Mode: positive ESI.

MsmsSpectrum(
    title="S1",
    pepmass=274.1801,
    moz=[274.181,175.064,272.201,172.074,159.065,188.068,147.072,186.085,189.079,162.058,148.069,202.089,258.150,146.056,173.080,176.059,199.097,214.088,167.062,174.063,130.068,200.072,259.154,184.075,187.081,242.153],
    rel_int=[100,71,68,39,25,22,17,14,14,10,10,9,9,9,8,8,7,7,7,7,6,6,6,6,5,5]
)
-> Ion formula C17H24NO2+; adduct and structure open. This scan alone may not settle the call. Retention time: 7.0 min.

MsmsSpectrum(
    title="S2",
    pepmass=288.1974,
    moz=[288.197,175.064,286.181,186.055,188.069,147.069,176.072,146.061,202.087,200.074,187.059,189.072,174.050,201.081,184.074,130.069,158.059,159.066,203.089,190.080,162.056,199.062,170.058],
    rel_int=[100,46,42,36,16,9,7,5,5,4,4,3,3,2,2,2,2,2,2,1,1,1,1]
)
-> Probably not a sample metabolite as such: calcium adduct ion, CaC17H30N+. Retention time: 6.9 min.

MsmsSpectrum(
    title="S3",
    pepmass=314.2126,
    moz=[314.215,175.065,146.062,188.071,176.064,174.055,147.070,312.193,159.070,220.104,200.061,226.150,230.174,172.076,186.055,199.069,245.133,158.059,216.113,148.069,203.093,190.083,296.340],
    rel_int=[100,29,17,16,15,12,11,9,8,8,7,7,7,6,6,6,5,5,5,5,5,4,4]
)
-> Likely metal adduct ion. Retention time: 6.6 min.

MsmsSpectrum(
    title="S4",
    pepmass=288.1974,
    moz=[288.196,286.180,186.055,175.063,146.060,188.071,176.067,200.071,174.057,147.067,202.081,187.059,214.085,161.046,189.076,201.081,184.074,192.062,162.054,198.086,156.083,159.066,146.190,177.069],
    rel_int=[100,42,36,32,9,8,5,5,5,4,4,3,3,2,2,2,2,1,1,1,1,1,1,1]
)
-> Probably not a sample metabolite as such: calcium adduct ion, CaC17H30N+. Retention time: 7.0 min.

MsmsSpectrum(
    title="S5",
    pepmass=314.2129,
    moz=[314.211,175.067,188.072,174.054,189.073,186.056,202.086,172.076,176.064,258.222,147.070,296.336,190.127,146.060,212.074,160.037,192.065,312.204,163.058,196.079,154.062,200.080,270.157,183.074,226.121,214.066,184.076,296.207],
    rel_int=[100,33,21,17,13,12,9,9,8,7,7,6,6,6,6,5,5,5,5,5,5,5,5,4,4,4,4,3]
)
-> Likely metal adduct ion. Retention time: 6.8 min.

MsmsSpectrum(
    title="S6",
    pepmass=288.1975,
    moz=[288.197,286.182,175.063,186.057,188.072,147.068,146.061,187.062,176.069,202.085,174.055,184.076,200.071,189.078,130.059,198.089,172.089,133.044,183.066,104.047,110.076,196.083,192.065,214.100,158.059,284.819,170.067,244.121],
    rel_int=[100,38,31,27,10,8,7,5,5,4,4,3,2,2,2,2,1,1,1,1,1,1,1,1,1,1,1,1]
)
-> Probably not a sample metabolite as such: calcium adduct ion, CaC17H30N+. Retention time: 6.8 min.

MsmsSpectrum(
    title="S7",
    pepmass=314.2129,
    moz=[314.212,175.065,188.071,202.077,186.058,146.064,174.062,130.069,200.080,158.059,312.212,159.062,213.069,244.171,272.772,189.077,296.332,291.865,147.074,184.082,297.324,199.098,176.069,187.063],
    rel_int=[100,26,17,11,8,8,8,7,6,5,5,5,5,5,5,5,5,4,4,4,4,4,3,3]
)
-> Ion C20H28NO2+, likely [M+H]+ of C20H27NO2; structure open. Retention time: 6.8 min.

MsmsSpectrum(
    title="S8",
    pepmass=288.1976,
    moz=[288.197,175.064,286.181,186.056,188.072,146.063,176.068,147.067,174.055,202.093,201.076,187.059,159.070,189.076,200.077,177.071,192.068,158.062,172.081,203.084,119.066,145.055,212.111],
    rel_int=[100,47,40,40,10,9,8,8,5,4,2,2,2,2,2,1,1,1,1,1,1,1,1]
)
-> Probably not a sample metabolite as such: calcium adduct ion, CaC17H30N+. Retention time: 6.8 min.

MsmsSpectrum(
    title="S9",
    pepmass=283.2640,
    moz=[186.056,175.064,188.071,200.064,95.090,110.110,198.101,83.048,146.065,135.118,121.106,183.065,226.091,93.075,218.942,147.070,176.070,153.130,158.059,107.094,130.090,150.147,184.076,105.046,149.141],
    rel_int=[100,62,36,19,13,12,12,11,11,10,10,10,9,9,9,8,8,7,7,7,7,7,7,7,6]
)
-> Ion formula probably C18H35O2+. This scan alone may not settle the call. Some main peaks are unassigned, so the spectrum may be mixed. Retention time: 6.5 min.

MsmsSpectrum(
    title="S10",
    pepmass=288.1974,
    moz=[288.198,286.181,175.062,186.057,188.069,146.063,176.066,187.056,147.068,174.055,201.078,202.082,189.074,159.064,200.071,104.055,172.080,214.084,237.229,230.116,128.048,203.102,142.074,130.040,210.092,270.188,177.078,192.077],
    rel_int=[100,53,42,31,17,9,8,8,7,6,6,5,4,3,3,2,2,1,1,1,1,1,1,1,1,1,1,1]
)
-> Probably not a sample metabolite as such: calcium adduct ion, CaC17H30N+. Retention time: 6.8 min.

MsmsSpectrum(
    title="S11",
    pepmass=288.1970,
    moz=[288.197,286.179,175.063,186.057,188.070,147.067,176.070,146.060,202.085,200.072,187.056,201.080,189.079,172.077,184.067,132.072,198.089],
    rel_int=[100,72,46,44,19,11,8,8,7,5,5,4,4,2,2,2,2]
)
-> Ion formula C18H26NO2+; adduct and structure open. Retention time: 6.5 min.

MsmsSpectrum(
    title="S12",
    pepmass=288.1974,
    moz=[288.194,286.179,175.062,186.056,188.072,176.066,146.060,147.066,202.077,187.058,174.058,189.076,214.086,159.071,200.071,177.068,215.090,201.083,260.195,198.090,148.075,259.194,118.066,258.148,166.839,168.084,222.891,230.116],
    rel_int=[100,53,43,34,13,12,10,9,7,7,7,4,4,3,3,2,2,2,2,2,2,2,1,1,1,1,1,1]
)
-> Probably not a sample metabolite as such: calcium adduct ion, CaC17H30N+. Retention time: 6.7 min.

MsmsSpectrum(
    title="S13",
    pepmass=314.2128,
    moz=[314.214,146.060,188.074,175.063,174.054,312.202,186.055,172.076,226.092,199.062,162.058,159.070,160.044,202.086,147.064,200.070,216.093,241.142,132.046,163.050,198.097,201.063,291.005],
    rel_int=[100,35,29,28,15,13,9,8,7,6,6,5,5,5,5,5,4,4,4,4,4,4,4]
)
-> Likely metal adduct ion. Retention time: 6.6 min.

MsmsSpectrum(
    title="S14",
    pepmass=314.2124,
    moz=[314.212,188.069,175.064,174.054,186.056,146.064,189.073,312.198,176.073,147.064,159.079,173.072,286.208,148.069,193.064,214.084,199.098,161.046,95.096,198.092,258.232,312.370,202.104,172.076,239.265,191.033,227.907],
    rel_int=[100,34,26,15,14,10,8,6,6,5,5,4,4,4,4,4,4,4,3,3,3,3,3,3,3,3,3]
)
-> Likely metal adduct ion. Retention time: 6.5 min.

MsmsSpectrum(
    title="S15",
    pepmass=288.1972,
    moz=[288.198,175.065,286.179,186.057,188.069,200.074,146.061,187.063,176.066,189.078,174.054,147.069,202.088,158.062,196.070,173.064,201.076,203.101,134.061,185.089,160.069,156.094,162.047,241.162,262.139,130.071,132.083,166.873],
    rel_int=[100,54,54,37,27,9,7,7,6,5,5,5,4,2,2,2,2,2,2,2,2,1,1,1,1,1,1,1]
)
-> Probably not a sample metabolite as such: calcium adduct ion, CaC17H30N+. Retention time: 6.6 min.

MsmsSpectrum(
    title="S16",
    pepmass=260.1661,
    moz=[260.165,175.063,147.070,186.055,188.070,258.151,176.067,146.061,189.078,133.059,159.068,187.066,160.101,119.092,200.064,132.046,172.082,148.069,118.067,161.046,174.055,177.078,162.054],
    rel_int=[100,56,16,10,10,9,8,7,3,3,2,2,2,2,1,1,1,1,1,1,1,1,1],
    annotation=["precursor","","","","C11H10NO2+","","","C9H8NO+","","","","","","","","","","","","","","",""]
)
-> Ion C16H22NO2+, likely [M+H]+ of C16H21NO2; structure open. Retention time: 6.8 min.
Structure candidates for C16H21NO2 [M+H]+, most likely first: 2-heptyl-3-hydroxy-4(1H)-Quinolone, CCCCCCCc1nc2ccccc2c(O)c1O (39%); other (61%)

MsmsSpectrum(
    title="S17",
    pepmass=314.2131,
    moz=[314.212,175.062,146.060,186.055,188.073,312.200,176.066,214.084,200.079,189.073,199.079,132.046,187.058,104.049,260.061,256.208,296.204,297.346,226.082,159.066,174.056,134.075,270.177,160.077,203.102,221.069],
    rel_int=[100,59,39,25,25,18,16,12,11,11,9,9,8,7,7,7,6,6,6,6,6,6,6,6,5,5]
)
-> Likely metal adduct ion. Retention time: 6.9 min.

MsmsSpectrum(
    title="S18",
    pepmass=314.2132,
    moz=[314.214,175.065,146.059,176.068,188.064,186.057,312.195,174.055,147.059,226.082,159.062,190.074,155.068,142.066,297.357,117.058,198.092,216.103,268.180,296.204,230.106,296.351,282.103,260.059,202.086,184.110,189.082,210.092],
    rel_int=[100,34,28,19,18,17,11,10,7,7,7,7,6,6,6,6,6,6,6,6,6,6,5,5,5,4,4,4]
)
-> Ion formula probably C20H28NO2+. Retention time: 6.8 min.

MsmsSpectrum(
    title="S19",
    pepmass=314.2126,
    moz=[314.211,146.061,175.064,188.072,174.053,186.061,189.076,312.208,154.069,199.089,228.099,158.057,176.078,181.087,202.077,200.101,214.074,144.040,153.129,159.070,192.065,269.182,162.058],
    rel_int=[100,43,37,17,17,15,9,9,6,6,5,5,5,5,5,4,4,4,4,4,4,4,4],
    annotation=["","C9H8NO+","","C11H10NO2+","","","","","","","C14H14NO2+","","","","","","","","","","","",""]
)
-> Ion C20H28NO2+, likely [M+H]+ of C20H27NO2; structure open. Retention time: 7.0 min.
Structure candidates for C20H27NO2 [M+H]+, most likely first: 1-hydroxy-2-[(Z)-undec-4-enyl]quinolin-4-one, CCCCCCC=CCCCc1cc(=O)c2ccccc2n1O (33%); CC1CCCC1CCCCCc1c(O)c2ccccc2[nH]c1=O (6%); other (61%)

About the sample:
Sample origin: Pseudomonas aeruginosa
MS platform: microTOF LC
Study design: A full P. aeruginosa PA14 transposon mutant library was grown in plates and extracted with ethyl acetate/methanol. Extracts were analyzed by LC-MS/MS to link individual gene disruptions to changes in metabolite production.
Extract: ethyl acetate/methanol
Strain: PA14
Genotype: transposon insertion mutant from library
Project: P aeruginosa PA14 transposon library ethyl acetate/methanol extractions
Keywords: proteomics
